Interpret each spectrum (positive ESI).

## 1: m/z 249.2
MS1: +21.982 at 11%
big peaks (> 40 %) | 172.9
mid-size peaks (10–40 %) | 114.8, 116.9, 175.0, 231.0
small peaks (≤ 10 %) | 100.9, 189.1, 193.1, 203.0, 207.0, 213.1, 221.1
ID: Best ion formula, uncertain: C13H29O4+. This spectrum alone may not be enough to confirm it. RT = 57.8 min CE 35.

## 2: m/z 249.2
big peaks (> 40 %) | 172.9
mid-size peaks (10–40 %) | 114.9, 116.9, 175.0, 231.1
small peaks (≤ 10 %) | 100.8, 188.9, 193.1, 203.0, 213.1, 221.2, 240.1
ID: Best ion formula, uncertain: C13H29O4+. This spectrum alone may not be enough to confirm it. RT = 57.9 min CE 35.

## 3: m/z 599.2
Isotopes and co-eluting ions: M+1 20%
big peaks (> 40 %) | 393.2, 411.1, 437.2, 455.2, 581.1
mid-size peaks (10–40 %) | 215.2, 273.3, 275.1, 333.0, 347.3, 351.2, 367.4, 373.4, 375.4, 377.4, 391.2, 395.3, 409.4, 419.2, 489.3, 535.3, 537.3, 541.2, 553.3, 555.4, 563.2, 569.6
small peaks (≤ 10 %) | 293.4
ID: Best ion formula, uncertain: C33H35N4O7+. This spectrum alone may not be enough to confirm it. RT = 58.1 min CE 35.

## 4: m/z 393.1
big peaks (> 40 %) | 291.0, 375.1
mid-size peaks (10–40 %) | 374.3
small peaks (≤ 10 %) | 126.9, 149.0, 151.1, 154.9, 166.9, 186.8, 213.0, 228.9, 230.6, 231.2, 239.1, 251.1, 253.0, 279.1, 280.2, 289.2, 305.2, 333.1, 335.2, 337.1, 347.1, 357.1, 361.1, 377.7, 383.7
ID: Best ion formula, uncertain: C15H21O12+. This spectrum alone may not be enough to confirm it. RT = 58.8 min CE 35.

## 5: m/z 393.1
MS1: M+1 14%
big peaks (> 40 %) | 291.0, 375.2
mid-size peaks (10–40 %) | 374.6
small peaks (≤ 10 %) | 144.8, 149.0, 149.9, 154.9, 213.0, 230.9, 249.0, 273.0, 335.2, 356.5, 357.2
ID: Best ion formula, uncertain: C15H21O12+. This spectrum alone may not be enough to confirm it. RT = 58.9 min CE 35.

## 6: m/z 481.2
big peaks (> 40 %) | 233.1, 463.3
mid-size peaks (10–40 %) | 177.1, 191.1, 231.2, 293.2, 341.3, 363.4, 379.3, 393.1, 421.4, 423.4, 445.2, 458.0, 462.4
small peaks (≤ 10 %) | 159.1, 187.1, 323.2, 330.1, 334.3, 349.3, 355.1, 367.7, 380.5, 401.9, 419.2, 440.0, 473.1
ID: Best ion formula, uncertain: C24H33O10+. This spectrum alone may not be enough to confirm it. RT = 59.2 min CE 35.

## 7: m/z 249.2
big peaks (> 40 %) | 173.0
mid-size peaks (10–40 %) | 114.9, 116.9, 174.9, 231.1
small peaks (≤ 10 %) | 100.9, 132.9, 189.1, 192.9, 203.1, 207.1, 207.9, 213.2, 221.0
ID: Best ion formula, uncertain: C13H29O4+. This spectrum alone may not be enough to confirm it. RT = 59.3 min CE 35.

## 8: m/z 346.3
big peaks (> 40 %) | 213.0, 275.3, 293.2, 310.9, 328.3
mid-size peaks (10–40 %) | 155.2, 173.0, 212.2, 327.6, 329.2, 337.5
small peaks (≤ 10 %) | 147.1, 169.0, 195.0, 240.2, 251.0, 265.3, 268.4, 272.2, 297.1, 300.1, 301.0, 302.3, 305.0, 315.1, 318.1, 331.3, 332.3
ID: Best ion formula, uncertain: C18H36NO5+. This spectrum alone may not be enough to confirm it. RT = 59.4 min CE 35.

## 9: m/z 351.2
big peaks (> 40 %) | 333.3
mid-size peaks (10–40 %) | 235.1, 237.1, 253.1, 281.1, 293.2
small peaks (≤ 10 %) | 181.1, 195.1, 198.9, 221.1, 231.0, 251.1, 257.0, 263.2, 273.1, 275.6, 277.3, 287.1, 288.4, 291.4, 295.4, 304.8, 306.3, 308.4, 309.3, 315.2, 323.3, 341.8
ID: Best ion formula, uncertain: C18H32NaO5+. This spectrum alone may not be enough to confirm it. RT = 59.4 min CE 35.

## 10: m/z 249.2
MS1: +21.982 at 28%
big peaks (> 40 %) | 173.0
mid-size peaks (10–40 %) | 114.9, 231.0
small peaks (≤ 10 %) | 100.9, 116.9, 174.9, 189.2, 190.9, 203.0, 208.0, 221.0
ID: Best ion formula, uncertain: C13H29O4+. This spectrum alone may not be enough to confirm it. RT = 59.5 min CE 35.

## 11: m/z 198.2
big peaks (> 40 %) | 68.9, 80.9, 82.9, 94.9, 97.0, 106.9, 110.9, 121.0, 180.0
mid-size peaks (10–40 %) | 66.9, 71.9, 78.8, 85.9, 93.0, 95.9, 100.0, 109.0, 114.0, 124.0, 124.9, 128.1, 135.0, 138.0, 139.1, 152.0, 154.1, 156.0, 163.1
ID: Best ion formula, uncertain: C12H24NO+. This spectrum alone may not be enough to confirm it. RT = 59.6 min CE 35.

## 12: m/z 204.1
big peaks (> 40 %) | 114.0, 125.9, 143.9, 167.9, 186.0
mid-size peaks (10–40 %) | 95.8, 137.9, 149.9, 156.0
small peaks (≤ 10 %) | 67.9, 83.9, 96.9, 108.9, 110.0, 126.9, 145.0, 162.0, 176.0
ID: Best ion formula, uncertain: C8H14NO5+. This spectrum alone may not be enough to confirm it. RT = 59.6 min CE 35.

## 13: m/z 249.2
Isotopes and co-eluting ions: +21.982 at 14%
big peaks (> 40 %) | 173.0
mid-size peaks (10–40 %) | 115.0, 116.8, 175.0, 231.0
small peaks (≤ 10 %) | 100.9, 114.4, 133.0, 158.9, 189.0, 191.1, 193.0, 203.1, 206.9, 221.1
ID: Best ion formula, uncertain: C13H29O4+. This spectrum alone may not be enough to confirm it. RT = 59.9 min CE 35.

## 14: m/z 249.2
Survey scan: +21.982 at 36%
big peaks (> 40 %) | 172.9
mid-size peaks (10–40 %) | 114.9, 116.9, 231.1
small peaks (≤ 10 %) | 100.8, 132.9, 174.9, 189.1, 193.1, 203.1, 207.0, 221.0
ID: Best ion formula, uncertain: C13H29O4+. This spectrum alone may not be enough to confirm it. RT = 60.0 min CE 35.

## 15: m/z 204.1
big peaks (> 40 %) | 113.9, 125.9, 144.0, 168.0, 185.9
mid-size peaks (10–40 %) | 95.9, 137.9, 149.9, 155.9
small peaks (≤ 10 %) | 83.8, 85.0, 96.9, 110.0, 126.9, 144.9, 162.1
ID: Best ion formula, uncertain: C8H14NO5+. This spectrum alone may not be enough to confirm it. RT = 60.1 min CE 35.

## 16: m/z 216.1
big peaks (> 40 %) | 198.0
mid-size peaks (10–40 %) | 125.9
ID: Best ion formula, uncertain: C10H18NO4+. This spectrum alone may not be enough to confirm it. RT = 60.2 min CE 35.

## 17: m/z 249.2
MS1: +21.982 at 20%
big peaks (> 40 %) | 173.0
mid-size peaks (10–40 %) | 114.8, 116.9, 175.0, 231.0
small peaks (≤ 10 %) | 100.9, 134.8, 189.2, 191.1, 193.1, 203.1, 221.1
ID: Best ion formula, uncertain: C13H29O4+. This spectrum alone may not be enough to confirm it. RT = 60.6 min CE 35.

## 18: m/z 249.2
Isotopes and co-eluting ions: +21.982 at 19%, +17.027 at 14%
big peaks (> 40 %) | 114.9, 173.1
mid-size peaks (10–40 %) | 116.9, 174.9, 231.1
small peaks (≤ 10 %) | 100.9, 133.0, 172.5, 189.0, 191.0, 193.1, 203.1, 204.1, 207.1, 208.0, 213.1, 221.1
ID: Best ion formula, uncertain: C13H29O4+. This spectrum alone may not be enough to confirm it. RT = 60.6 min CE 35.

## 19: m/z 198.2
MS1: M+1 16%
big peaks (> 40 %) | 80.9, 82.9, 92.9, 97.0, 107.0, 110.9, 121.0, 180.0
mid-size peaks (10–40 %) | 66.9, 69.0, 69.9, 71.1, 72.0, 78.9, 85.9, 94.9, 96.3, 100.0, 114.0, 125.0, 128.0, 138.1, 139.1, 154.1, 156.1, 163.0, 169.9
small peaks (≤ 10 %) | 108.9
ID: Best ion formula, uncertain: C12H24NO+. This spectrum alone may not be enough to confirm it. RT = 61.1 min CE 35.

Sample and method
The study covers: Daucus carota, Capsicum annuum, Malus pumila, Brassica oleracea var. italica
Mass spectrometer: LTQ-FT (Thermo Fisher Scientific)
Run details: isolate: KDRI2022_SE62_KP011; tissue: peeled fruit; organism: Citrus sinensis
Study: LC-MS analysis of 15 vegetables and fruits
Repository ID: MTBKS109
